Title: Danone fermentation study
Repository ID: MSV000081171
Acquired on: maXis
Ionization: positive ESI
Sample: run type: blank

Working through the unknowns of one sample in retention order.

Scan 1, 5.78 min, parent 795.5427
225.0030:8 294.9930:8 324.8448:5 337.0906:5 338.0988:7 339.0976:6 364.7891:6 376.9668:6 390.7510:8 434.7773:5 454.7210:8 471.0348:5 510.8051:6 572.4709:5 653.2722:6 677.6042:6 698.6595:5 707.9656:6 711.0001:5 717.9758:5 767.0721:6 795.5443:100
Tentative composition C39H80NaO14+. This ion alone may not settle the call.

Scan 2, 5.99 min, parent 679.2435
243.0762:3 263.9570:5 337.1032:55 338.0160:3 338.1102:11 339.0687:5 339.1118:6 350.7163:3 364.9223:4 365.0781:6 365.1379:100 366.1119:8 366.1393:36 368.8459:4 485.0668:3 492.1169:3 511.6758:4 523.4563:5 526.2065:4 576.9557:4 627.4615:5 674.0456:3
Ranked ion formulas (unconfirmed): C23H44N4O17P+ (80% of fragment height).

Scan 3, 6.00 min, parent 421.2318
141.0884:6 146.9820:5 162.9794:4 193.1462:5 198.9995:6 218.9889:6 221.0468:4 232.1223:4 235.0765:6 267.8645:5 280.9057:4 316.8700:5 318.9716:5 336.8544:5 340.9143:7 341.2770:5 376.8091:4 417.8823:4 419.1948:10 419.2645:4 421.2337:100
Tentative composition C18H39NaO7P+. This scan alone may not settle the call.

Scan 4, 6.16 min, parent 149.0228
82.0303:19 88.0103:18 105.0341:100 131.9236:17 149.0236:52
Tentative composition C8H5O3+. Confidence 0.67.
Peak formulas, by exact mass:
149.0236 C8H5O3+ precursor
105.0341 C7H5O+ (CO2 lost)

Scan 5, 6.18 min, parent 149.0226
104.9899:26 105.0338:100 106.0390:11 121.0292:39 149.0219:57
Ion formula C8H5O3+; adduct and structure open. This scan alone may not settle the call. Confidence 0.94.
Peak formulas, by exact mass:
149.0219 C8H5O3+ precursor
121.0292 C7H5O2+ (CO lost)
105.0338 C7H5O+ (CO2 lost)

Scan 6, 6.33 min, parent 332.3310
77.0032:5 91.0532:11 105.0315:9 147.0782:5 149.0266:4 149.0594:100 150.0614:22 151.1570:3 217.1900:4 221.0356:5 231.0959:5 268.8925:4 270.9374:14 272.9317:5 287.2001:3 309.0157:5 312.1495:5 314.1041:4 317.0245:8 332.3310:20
Tentative composition C23H42N+. Much of the strong signal is not assigned to this ion.

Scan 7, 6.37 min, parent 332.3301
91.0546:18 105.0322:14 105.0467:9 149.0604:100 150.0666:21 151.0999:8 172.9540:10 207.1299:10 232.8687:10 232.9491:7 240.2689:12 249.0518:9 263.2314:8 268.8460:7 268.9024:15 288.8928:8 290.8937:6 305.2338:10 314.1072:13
Tentative composition C23H42N+. This scan alone may not settle the call. Much of the strong signal is not assigned to this ion.

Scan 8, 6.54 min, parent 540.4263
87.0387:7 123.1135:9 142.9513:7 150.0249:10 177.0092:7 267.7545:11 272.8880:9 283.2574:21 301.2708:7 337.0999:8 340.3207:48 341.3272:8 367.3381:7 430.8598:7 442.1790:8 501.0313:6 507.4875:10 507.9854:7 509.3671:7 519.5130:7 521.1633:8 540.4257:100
Tentative composition C31H58NO6+.

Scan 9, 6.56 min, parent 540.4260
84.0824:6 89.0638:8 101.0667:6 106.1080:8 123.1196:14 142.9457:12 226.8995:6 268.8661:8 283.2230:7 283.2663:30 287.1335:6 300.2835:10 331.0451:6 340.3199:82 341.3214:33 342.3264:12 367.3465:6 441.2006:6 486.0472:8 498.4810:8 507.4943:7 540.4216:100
Tentative composition C31H58NO6+.

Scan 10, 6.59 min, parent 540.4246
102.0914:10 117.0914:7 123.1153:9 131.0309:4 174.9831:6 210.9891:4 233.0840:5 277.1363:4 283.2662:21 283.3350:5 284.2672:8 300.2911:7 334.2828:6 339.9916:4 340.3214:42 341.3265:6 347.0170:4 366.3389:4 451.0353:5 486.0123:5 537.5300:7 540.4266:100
Tentative composition C31H58NO6+.

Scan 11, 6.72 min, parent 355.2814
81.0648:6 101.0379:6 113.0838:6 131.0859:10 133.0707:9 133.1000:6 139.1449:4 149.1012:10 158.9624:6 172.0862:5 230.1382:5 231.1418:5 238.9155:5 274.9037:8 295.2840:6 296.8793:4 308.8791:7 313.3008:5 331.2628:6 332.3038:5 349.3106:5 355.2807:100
Ion formula C19H40NaO4+; adduct and structure open. This ion alone may not settle the call.

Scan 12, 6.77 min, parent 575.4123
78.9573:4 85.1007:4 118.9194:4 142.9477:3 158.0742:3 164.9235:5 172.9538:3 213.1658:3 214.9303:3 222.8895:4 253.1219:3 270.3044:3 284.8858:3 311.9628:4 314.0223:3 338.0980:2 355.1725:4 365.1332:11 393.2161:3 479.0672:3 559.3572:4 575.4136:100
Ion formula C29H60NaO9+; adduct and structure open. This ion alone may not settle the call.

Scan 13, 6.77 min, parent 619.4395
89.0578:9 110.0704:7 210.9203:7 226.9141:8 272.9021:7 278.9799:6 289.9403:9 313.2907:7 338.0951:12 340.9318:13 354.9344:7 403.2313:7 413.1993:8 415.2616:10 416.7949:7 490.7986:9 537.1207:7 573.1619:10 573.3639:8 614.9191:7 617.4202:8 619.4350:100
Ion formula C31H64NaO10+; adduct and structure open. This ion alone may not settle the call.

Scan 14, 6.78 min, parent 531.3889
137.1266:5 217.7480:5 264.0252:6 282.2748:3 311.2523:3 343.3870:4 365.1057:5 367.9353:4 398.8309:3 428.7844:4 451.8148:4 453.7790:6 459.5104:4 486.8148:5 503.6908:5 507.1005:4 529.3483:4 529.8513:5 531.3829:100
Tentative composition C27H56NaO8+. This ion alone may not settle the call.

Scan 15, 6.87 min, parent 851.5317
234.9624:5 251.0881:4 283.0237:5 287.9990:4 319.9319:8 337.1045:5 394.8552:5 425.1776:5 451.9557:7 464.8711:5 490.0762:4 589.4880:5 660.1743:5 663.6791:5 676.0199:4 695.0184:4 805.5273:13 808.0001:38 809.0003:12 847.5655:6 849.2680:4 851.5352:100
Losses from the precursor: CH2O2 to 805.5273.
